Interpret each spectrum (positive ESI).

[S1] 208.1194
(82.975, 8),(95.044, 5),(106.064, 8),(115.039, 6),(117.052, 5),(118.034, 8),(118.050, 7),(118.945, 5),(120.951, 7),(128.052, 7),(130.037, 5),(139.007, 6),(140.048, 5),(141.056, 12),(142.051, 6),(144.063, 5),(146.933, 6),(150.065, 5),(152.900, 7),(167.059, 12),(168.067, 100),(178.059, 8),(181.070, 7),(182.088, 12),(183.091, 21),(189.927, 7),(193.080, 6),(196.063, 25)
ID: Low-mass fragments fit 118.050 C4H8NO3+. tR 157 s.

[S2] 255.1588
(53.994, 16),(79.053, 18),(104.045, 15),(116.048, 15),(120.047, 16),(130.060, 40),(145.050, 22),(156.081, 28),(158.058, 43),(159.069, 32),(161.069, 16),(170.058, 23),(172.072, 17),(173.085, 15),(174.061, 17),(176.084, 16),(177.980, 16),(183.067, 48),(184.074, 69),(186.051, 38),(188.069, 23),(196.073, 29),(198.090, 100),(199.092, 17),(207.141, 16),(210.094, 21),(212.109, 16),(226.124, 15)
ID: Low-mass fragments fit 156.081 C11H10N+. tR 319 s.

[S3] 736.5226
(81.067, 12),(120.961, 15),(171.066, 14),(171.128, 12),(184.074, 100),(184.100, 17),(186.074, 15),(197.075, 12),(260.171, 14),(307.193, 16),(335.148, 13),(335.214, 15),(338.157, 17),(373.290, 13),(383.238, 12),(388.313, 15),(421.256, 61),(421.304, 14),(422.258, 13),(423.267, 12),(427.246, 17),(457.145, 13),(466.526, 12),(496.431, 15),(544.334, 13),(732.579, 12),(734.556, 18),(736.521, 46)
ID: Ion formula probably C42H75NO7P+. This scan alone may not settle the call. tR 532 s.
Peak formulas, by exact mass: m/z 171.066 C8H11O4+; m/z 184.074 C5H15NO4P+; m/z 307.193 C21H25NO+•; m/z 373.290 C28H37+; m/z 383.238 C28H31O+; m/z 423.267 C24H40O4P+; m/z 427.246 C22H38NO5P+•; m/z 736.521 C42H75NO7P+ (precursor)

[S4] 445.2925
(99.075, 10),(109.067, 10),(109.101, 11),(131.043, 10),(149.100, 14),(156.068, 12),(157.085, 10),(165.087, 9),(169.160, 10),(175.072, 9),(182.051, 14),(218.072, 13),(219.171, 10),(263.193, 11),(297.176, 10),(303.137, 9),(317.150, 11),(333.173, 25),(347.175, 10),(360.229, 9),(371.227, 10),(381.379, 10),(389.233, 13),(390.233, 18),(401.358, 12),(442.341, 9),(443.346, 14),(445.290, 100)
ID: Ion formula probably C27H41O5+. The call may need more than this one scan. tR 549 s.

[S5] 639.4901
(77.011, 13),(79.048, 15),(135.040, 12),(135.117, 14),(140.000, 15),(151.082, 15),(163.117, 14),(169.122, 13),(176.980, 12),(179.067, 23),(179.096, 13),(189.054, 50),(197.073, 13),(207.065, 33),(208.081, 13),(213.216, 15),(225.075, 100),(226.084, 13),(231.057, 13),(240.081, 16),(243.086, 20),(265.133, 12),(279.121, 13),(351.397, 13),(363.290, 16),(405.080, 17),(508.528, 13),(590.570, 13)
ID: Low-mass fragments fit 135.117 C10H15+. tR 729 s.

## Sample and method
Sample origin: Pseudomonas aeruginosa
MS platform: maXis
Treatment: no bicarbonate (control)
Strain: PA14
Data set: Bicarbonate and Pseudomonas 3D
MassIVE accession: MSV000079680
